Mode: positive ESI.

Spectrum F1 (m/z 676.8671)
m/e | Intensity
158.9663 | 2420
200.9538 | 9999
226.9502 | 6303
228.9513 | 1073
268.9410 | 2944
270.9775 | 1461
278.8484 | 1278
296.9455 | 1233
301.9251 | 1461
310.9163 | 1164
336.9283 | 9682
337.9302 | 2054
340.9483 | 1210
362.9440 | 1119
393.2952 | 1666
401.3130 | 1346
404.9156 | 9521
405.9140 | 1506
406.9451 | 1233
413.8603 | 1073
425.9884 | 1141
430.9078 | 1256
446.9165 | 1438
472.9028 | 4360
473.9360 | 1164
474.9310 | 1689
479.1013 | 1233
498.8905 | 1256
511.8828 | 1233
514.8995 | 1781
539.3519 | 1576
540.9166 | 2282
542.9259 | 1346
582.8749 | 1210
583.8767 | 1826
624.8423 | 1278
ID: Likely inorganic or metal-containing ion. A better scan would help confirm this. Retention 13.0 min.

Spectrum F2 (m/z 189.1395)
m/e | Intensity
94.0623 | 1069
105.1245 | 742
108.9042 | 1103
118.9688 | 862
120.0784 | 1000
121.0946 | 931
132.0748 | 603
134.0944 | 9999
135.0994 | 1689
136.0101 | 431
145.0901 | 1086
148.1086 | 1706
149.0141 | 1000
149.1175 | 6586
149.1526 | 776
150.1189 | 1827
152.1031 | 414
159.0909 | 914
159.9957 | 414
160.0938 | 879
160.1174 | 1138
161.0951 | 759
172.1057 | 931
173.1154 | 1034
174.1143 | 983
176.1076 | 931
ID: Ion formula probably C12H17N2+. A better scan would help confirm this. Some main peaks are unassigned, so the spectrum may be mixed. Retention 13.0 min.

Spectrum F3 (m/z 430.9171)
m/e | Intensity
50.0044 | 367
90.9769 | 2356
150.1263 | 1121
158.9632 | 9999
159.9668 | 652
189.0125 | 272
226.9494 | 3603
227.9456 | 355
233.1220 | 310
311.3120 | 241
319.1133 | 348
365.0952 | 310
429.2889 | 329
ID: Likely inorganic or metal-containing ion. Retention 13.1 min.

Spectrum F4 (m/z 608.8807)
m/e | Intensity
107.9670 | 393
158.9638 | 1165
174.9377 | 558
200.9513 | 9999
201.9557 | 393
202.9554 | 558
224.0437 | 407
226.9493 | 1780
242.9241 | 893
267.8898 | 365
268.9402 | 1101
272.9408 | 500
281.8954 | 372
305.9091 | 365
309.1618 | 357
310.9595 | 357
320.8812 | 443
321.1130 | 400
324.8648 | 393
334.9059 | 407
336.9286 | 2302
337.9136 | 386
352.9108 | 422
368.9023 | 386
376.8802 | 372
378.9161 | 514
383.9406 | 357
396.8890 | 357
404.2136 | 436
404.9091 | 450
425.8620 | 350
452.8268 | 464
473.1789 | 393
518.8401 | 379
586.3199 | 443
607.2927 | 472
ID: Likely inorganic or metal-containing ion. A better scan would help confirm this. Retention 13.2 min.

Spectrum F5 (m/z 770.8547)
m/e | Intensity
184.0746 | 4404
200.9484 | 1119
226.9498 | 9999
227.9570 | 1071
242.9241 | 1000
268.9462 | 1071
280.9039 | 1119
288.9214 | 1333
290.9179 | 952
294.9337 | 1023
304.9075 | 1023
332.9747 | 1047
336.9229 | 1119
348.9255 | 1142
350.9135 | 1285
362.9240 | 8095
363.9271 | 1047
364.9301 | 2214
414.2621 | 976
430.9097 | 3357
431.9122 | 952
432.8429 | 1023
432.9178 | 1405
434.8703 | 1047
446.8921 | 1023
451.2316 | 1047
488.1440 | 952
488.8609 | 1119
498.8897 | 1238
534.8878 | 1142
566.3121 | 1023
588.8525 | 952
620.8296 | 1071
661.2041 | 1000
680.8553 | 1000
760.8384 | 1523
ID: Reads as salt cluster ion (C11H7O18F6Na10+). A better scan would help confirm this. Retention 13.2 min.

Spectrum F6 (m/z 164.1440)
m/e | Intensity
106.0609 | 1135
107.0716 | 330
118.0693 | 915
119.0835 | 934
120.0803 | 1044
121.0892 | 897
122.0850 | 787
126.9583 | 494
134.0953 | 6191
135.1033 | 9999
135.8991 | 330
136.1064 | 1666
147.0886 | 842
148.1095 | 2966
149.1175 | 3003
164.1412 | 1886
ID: C11H18N+; most likely C11H17N as [M+H]+. No structure assigned. A better scan would help confirm this. Retention 13.2 min.
Peak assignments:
- 134.0953 C9H12N+ (C2H6 lost)
- 120.0803 C8H10N+ (C3H8 lost)

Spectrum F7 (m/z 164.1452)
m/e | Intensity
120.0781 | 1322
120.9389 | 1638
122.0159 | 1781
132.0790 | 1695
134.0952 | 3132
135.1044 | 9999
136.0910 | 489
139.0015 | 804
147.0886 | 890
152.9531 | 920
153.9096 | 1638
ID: Ion formula probably C11H18N+. A better scan would help confirm this. Retention 13.7 min.
Peak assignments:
- 134.0952 C9H12N+ (C2H6 lost)

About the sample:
Organism: Acropora yongei
MS platform: maXis
Study design: Acropora yongei corals were examined for changes in platelet-activating factor (PAF) and related lipids under tissue growth, shading versus higher UV light, and competitive interactions.
Method: C18 UPLC, positive ESI, maXis Q-TOF
Extract: 70% methanol
Material: coral tissue extract
Dataset: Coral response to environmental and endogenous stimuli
